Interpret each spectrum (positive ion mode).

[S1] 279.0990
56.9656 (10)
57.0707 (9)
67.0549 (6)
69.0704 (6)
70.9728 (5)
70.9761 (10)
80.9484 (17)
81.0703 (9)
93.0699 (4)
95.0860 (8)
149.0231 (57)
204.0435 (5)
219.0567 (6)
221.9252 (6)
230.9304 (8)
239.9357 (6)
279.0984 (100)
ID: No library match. No confident formula. Fragments with one fitting formula: 95.0860 C7H11+, 93.0699 C7H9+, 81.0703 C6H9+, 69.0704 C5H9+, 67.0549 C5H7+, 57.0707 C4H9+. Eluted at 5.7 min.

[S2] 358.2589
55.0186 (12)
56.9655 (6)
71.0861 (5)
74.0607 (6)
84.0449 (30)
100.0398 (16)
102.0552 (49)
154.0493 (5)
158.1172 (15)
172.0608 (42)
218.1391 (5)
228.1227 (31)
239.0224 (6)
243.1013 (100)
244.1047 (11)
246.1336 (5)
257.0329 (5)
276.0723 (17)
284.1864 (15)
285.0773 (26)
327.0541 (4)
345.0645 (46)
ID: Tentative composition C19H36NO5+. Eluted at 6.9 min.
Annotated peaks: 284.1864 C15H26NO4+ (loss of C4H10O); 246.1336 C11H20NO5+; 228.1227 C11H18NO4+; 218.1391 C10H20NO4+; 172.0608 C7H10NO4+; 158.1172 C8H16NO2+; 154.0493 C7H8NO3+; 102.0552 C4H8NO2+; 100.0398 C4H6NO2+; 84.0449 C4H6NO+; 74.0607 C3H8NO+; 71.0861 C5H11+; 55.0186 C3H3O+
Structure candidates for C19H35NO5 [M+H]+, most likely first: 7% 4-amino-5-oxo-5-tetradecanoyloxypentanoic acid, CCCCCCCCCCCCCC(=O)OC(=O)C(N)CCC(=O)O; 7% 2-(tetradecanoylamino)pentanedioic acid, CCCCCCCCCCCCCC(=O)NC(CCC(=O)O)C(=O)O; 5% 5-methoxy-5-oxo-4-(tridecanoylamino)pentanoic acid, CCCCCCCCCCCCC(=O)NC(CCC(=O)O)C(=O)OC; 81% other

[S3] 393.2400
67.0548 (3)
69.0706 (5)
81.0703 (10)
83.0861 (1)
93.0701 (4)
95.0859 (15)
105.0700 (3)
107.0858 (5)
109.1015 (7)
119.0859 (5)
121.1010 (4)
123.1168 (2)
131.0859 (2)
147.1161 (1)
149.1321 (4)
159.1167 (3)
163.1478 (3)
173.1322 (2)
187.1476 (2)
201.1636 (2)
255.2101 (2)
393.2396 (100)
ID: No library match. Candidate ion formulas, none certain: C19H38O6P+ (score 0.45, explains 94%); C24H34NaO3+ (score 0.13, explains 97%). Fragments with one fitting formula: 173.1322 C13H17+, 163.1478 C12H19+, 159.1167 C12H15+, 149.1321 C11H17+, 131.0859 C10H11+, 123.1168 C9H15+, 121.1010 C9H13+, 119.0859 C9H11+, 109.1015 C8H13+, 107.0858 C8H11+, 105.0700 C8H9+, 95.0859 C7H11+, 93.0701 C7H9+, 83.0861 C6H11+, 81.0703 C6H9+, 69.0706 C5H9+, 67.0548 C5H7+. Eluted at 7.9 min.

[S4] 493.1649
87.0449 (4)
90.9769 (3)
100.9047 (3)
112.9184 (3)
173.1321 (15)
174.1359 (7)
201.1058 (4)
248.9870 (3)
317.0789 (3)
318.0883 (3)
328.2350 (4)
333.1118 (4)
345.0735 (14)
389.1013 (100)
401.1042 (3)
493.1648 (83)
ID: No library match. No confident formula. Fragments with one fitting formula: 173.1321 C13H17+. Eluted at 7.8 min.

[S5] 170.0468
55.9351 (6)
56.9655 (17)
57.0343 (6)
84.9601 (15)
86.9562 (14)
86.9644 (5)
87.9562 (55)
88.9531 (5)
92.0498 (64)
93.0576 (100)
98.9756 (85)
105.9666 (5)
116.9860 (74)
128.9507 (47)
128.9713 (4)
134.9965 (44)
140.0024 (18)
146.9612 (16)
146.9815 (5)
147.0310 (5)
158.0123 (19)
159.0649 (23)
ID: Likely calcium adduct ion: CaC4H13NO2Na+. Eluted at 5.4 min.

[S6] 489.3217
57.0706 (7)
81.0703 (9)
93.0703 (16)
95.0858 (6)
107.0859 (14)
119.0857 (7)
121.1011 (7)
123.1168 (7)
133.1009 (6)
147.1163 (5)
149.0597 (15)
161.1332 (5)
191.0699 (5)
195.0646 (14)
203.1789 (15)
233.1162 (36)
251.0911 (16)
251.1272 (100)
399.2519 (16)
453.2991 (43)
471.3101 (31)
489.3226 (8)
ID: Likely formula C29H44O6 ([M+H]+, ion C29H45O6+). Eluted at 7.1 min.
Annotated peaks: 489.3226 C29H45O6+ (precursor); 471.3101 C29H43O5+ (loss of H2O); 453.2991 C29H41O4+ (loss of 2 H2O); 399.2519 C25H35O4+ (loss of C4H10O2); 251.1272 C14H19O4+; 251.0911 C13H15O5+; 203.1789 C15H23+; 195.0646 C10H11O4+; 191.0699 C11H11O3+; 161.1332 C12H17+; 149.0597 C9H9O2+; 147.1163 C11H15+; 133.1009 C10H13+; 123.1168 C9H15+; 121.1011 C9H13+; 119.0857 C9H11+; 107.0859 C8H11+; 95.0858 C7H11+; 93.0703 C7H9+; 81.0703 C6H9+; 57.0706 C4H9+
Structure candidates for C29H44O6 [M+H]+, most likely first: 11% CCC(C)C(=O)C1=C(O)C2=C(OC3(C)CCC(C(C)(C)O)C4OC4C(C)CCC3C2)C(C)(C)C1=O; 89% other

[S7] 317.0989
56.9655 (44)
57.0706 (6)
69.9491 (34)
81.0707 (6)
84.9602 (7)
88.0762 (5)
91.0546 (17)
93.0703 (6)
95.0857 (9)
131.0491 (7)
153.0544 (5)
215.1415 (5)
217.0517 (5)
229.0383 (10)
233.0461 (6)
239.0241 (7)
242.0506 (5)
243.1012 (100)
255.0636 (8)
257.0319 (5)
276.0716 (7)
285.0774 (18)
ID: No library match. No confident formula. Fragments with one fitting formula: 95.0857 C7H11+, 93.0703 C7H9+, 91.0546 C7H7+, 81.0707 C6H9+, 57.0706 C4H9+. Eluted at 6.9 min.

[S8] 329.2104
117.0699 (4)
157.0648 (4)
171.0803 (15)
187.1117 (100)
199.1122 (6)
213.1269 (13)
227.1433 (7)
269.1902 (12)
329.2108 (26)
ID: [M+H]+ of C21H28O3; best candidate, uncertain: methyl 7-oxodehydroabietate, COC(=O)C1(C)CCCC2(C)c3ccc(C(C)C)cc3C(=O)CC12. Likely class: Prenol lipids. Eluted at 7.1 min.
Annotated peaks: 329.2108 C21H29O3+ (precursor); 269.1902 C19H25O+ (loss of C2H4O2); 227.1433 C16H19O+; 213.1269 C15H17O+; 199.1122 C14H15O+; 187.1117 C13H15O+; 171.0803 C12H11O+
Structure candidates for C21H28O3 [M+H]+, most likely first: 55% methyl 7-oxodehydroabietate, COC(=O)C1(C)CCCC2(C)c3ccc(C(C)C)cc3C(=O)CC12; 4% Cc1c(C(C)C)ccc2c1C(=O)CC1C(C)(C(=O)O)CCCC21C; 41% other

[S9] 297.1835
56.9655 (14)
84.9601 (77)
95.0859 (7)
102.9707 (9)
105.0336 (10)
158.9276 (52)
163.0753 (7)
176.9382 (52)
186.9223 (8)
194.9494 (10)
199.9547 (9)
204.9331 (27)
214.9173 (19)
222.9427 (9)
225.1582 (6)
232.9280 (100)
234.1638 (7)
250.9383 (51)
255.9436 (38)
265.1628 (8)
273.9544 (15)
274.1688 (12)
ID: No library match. No confident formula. Fragments with one fitting formula: 95.0859 C7H11+. Eluted at 6.6 min.

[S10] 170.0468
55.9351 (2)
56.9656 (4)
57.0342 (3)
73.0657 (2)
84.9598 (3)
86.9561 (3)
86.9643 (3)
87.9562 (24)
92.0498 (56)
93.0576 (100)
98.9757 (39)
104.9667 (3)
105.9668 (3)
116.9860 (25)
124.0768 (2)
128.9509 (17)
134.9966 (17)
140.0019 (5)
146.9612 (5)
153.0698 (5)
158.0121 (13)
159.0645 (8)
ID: Likely calcium adduct ion: CaC4H13NO2Na+. Eluted at 7.1 min.

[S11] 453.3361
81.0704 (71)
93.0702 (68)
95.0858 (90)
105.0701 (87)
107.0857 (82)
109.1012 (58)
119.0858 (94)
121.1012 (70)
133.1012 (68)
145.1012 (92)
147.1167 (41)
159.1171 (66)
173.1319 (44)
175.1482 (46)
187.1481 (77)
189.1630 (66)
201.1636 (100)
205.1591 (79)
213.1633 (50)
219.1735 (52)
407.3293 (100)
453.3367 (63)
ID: Ion formula C30H45O3+; adduct and structure open. Likely class: Prenol lipids. Eluted at 5.5 min.
Annotated peaks: 453.3367 C30H45O3+ (precursor); 213.1633 C16H21+; 205.1591 C14H21O+; 201.1636 C15H21+; 187.1481 C14H19+; 175.1482 C13H19+; 173.1319 C13H17+; 159.1171 C12H15+; 147.1167 C11H15+; 145.1012 C11H13+; 133.1012 C10H13+; 121.1012 C9H13+; 119.0858 C9H11+; 109.1012 C8H13+; 107.0857 C8H11+; 105.0701 C8H9+; 95.0858 C7H11+; 93.0702 C7H9+; 81.0704 C6H9+

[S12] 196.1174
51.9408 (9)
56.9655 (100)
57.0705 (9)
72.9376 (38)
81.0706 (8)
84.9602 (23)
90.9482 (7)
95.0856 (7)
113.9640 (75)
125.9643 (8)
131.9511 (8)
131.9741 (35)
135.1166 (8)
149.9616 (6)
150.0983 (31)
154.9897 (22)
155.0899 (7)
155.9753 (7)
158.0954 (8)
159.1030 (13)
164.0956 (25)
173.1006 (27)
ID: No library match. No confident formula. Fragments with one fitting formula: 95.0856 C7H11+, 81.0706 C6H9+, 57.0705 C4H9+. Eluted at 6.5 min.

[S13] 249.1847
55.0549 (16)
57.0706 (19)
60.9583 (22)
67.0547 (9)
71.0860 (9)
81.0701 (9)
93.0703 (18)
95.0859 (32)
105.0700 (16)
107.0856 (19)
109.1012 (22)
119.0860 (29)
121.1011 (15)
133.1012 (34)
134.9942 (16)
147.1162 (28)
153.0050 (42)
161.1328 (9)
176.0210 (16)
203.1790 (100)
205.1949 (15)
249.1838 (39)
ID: Likely formula C16H24O2 ([M+H]+, ion C16H25O2+). Eluted at 7.8 min.
Annotated peaks: 249.1838 C16H25O2+ (precursor); 205.1949 C15H25+ (loss of CO2); 203.1790 C15H23+ (loss of CH2O2); 161.1328 C12H17+ (loss of C4H8O2); 147.1162 C11H15+; 133.1012 C10H13+; 121.1011 C9H13+; 119.0860 C9H11+; 109.1012 C8H13+; 107.0856 C8H11+; 105.0700 C8H9+; 95.0859 C7H11+; 93.0703 C7H9+; 81.0701 C6H9+; 71.0860 C5H11+; 67.0547 C5H7+; 57.0706 C4H9+; 55.0549 C4H7+

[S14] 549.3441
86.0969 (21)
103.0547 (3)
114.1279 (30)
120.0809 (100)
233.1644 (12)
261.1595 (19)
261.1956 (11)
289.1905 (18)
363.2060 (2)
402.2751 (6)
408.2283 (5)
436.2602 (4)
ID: Likely formula C32H44N4O4 ([M+H]+, ion C32H45N4O4+). Likely class: Carboxylic acids and derivatives. Eluted at 7.2 min.
Annotated peaks: 408.2283 C24H30N3O3+; 402.2751 C23H36N3O3+; 289.1905 C17H25N2O2+; 261.1956 C16H25N2O+; 261.1595 C15H21N2O2+; 233.1644 C14H21N2O+; 120.0809 C8H10N+; 114.1279 C7H16N+; 86.0969 C5H12N+

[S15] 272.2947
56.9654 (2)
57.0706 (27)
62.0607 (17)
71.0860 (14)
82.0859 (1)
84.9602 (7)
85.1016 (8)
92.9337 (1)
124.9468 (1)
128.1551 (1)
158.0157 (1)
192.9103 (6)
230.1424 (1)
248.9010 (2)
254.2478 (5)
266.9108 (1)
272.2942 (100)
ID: Tentative composition C17H38NO+. This spectrum alone may not be enough to confirm it. Eluted at 5.8 min.
Annotated peaks: 272.2942 C17H38NO+ (precursor); 85.1016 C6H13+; 71.0860 C5H11+; 62.0607 C2H8NO+; 57.0706 C4H9+
Structure candidates for C17H37NO [M+H]+, most likely first: 8% CCCCCCCCCCCCCC(C)NCCO (in silico); 6% 2-pentadecoxyethanamine, CCCCCCCCCCCCCCCOCCN; 86% other

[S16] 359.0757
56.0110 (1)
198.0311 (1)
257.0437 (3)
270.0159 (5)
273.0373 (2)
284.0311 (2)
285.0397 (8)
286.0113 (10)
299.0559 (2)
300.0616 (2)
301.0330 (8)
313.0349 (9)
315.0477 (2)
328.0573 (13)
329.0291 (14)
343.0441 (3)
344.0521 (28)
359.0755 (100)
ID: [M+H]+ of C18H14O8; a weak lead is COc1cc2c(=O)oc3c(OC)c(OC)cc4c(=O)oc(c1OC)c2c34 or something close to it. Eluted at 5.3 min.
Annotated peaks: 359.0755 C18H15O8+ (precursor); 344.0521 C17H12O8+•; 343.0441 C17H11O8+ (loss of CH4); 329.0291 C16H9O8+ (loss of C2H6); 328.0573 C17H12O7+•; 313.0349 C16H9O7+ (loss of C2H6O); 299.0559 C16H11O6+ (loss of C2H4O2); 285.0397 C15H9O6+ (loss of C3H6O2)
Structure candidates for C18H14O8 [M+H]+, most likely first: 14% COc1cc2c(=O)oc3c(OC)c(OC)cc4c(=O)oc(c1OC)c2c34; 86% other

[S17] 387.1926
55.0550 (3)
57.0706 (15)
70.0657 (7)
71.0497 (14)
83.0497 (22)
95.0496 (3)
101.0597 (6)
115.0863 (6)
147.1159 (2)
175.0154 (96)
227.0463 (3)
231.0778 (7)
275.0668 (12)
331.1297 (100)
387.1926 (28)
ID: Tentative composition C21H27N2O5+. Eluted at 5.6 min.
Annotated peaks: 387.1926 C21H27N2O5+ (precursor); 331.1297 C17H19N2O5+ (loss of C4H8); 275.0668 C13H11N2O5+; 115.0863 C5H11N2O+; 101.0597 C5H9O2+; 83.0497 C5H7O+; 71.0497 C4H7O+; 70.0657 C4H8N+; 57.0706 C4H9+

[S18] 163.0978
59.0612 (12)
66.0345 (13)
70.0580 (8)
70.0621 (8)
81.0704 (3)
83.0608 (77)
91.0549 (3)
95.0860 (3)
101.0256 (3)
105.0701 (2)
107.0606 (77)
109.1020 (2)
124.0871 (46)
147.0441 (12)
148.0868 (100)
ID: Tentative composition C8H11N4+. This spectrum alone may not be enough to confirm it. Eluted at 7.9 min.
Annotated peaks: 124.0871 C6H10N3+ (loss of C2HN); 107.0606 C6H7N2+ (loss of C2H4N2); 83.0608 C4H7N2+ (loss of C4H4N2); 66.0345 C4H4N+ (loss of C4H7N3); 59.0612 C2H7N2+

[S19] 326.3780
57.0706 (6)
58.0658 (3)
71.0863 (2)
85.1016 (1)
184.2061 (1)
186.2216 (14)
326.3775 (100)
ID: [M]+ of C22H48N; a weak lead is Didecyl-dimethylammonium, CCCCCCCCCC[N+](C)(C)CCCCCCCCCC or something close to it. Likely class: Organonitrogen compounds. Eluted at 7.3 min.
Annotated peaks: 326.3775 C22H48N+ (precursor); 186.2216 C12H28N+; 184.2061 C12H26N+; 85.1016 C6H13+; 71.0863 C5H11+; 58.0658 C3H8N+; 57.0706 C4H9+
Structure candidates for C22H48N [M]+, most likely first: 69% Didecyl-dimethylammonium, CCCCCCCCCC[N+](C)(C)CCCCCCCCCC; 31% other

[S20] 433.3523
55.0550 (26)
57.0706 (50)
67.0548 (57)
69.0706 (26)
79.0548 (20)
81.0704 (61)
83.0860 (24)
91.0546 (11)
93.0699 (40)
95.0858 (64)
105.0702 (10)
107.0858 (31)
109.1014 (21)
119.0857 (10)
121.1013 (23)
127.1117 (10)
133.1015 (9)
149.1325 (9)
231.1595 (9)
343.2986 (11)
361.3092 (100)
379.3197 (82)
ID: Likely formula C24H48O6 ([M+H]+, ion C24H49O6+). Eluted at 5.6 min.
Annotated peaks: 379.3197 C24H43O3+ (loss of 3 H2O); 361.3092 C24H41O2+ (loss of H8O4); 343.2986 C24H39O+ (loss of H10O5); 231.1595 C12H23O4+; 149.1325 C11H17+; 133.1015 C10H13+; 127.1117 C8H15O+; 121.1013 C9H13+; 119.0857 C9H11+; 109.1014 C8H13+; 107.0858 C8H11+; 105.0702 C8H9+; 95.0858 C7H11+; 93.0699 C7H9+; 91.0546 C7H7+; 83.0860 C6H11+; 81.0704 C6H9+; 79.0548 C6H7+; 69.0706 C5H9+; 67.0548 C5H7+; 57.0706 C4H9+; 55.0550 C4H7+
Structure candidates for C24H48O6 [M+H]+, most likely first: 6% CCCCCCCC(O)C(O)CCC(O)C(O)CCCCCCCCCCC(=O)O (in silico); 4% Tetrasclerol F, CCCCCCCCCC(O)C(O)CCC(O)C(O)CCCCCCCCC(=O)O; 90% other

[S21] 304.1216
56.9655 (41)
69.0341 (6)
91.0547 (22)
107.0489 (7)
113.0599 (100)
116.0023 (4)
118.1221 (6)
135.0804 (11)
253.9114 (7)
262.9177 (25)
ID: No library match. No confident formula. Fragments with one fitting formula: 135.0804 C9H11O+, 113.0599 C6H9O2+, 91.0547 C7H7+, 69.0341 C4H5O+. Eluted at 7.0 min.

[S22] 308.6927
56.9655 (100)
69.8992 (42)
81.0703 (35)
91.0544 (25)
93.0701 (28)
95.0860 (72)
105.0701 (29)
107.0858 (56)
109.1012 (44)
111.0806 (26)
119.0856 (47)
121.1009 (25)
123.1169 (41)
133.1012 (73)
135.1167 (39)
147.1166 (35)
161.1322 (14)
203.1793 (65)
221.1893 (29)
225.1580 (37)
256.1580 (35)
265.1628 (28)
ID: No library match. No confident formula. Fragments with one fitting formula: 107.0858 C8H11+, 105.0701 C8H9+, 95.0860 C7H11+, 93.0701 C7H9+, 91.0544 C7H7+, 81.0703 C6H9+. Eluted at 7.6 min.

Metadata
Mass spectrometer: Q Exactive Plus
Study design: Backyard soils from citizen scientists across the USA were profiled by untargeted LC-MS/MS to see how city, state and climate region shape soil metabolite composition. The design is observational, with samples grouped by collection location.
Preparation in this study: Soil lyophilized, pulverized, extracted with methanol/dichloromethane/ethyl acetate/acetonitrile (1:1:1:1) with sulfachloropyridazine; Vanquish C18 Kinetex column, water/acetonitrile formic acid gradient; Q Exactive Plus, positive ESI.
State: CA
Extract: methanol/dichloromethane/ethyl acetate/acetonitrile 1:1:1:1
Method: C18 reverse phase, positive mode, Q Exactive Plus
Material: backyard soil
Setting: city: Ladera Ranch
Study: Universtiy of Oklahoma USA soils 2019
MassIVE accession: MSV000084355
